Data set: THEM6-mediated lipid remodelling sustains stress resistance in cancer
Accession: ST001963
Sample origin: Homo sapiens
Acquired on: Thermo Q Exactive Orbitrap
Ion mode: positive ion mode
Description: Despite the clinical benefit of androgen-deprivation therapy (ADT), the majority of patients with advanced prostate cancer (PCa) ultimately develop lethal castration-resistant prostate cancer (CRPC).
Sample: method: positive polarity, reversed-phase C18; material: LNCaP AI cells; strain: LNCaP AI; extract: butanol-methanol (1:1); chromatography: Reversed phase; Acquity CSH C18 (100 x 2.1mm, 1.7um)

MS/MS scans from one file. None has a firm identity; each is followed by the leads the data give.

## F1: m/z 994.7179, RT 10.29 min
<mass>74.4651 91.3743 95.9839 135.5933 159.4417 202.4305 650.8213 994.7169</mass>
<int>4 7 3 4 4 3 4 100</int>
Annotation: Ion formula C54H101NNaO13+; adduct and structure open. This ion alone may not settle the call.

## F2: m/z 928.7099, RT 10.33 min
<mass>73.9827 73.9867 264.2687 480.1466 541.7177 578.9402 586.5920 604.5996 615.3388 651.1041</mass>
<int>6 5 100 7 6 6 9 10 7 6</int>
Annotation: Tentatively the lipid Hex2Cer 40:1;O2 (C52H99NO13, [M+H-H2O]+).
Peaks: 586.5920 = C40H76NO+; 264.2687 = C18H34N+; 73.9867 = CNO3+

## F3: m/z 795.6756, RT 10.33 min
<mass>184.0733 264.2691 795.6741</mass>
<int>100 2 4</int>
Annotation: Best ion formula, uncertain: C47H92N2O5P+. This ion alone may not settle the call.
Peaks: 795.6741 = C47H92N2O5P+ precursor; 184.0733 = C5H15NO4P+

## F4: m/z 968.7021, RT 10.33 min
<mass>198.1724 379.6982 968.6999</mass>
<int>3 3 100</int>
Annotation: Ion formula C52H99NNaO13+; adduct and structure open. This ion alone may not settle the call.

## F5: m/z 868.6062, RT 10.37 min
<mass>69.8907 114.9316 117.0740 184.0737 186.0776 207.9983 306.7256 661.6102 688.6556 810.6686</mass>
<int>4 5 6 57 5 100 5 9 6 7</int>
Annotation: Likely the lipid PS 40:1 (C46H88NO10P, [M+Na]+).
Peaks: 688.6556 = C43H87NNaO3+; 661.6102 = C41H82NaO4+; 207.9983 = C3H8NNaO6P+

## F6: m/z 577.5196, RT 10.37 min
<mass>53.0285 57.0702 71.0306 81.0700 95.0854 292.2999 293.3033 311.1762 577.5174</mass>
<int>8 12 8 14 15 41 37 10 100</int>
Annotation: Best ion formula, uncertain: C37H69O4+. This scan alone may not settle the call.

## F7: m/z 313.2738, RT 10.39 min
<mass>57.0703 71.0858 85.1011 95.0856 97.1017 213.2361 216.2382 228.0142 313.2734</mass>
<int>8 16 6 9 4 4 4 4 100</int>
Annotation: Tentatively the lipid MG 16:0 (C19H38O4, [M+H-H2O]+).
Peaks: 313.2734 = C19H37O3+ precursor; 97.1017 = C7H13+; 95.0856 = C7H11+; 85.1011 = C6H13+; 71.0858 = C5H11+; 57.0703 = C4H9+

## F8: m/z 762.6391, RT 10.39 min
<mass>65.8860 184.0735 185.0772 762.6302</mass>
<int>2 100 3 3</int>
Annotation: Likely the lipid PC O-35:0 (C43H88NO7P, [M+H]+).
Peaks: 762.6302 = C43H89NO7P+ precursor; 184.0735 = C5H15NO4P+

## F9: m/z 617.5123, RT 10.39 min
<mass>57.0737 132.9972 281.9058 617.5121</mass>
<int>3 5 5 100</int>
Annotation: Ion formula C37H70NaO5+; adduct and structure open. This ion alone may not settle the call.

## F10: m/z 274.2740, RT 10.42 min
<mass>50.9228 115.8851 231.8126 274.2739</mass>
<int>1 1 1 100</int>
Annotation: Best ion formula, uncertain: C16H36NO2+.

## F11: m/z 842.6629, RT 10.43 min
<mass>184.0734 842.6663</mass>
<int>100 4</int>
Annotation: C48H93NO8P+; most likely C48H92NO8P as [M+H]+. No structure assigned.
Peaks: 842.6663 = C48H93NO8P+ precursor; 184.0734 = C5H15NO4P+

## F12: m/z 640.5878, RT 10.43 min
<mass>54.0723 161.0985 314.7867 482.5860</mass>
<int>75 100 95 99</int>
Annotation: Best ion formula, uncertain: C39H78NO5+. Much of the strong signal is not assigned to this ion.

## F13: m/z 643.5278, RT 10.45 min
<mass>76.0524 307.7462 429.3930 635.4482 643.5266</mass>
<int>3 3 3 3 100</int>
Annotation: Ion formula C39H72NaO5+; adduct and structure open. This ion alone may not settle the call.

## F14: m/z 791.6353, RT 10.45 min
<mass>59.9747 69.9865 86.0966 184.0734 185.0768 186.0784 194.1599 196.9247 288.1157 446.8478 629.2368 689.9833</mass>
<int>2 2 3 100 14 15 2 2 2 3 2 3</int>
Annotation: Ion formula C44H89NO8P+; adduct and structure open. What was isolated is the M+1 isotope of that ion.

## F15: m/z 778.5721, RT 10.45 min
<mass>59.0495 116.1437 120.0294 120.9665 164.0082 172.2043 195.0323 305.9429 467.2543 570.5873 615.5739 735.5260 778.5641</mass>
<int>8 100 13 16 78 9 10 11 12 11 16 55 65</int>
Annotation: By mass alone: 116.1437 C7H18N+, 59.0495 C3H7O+.
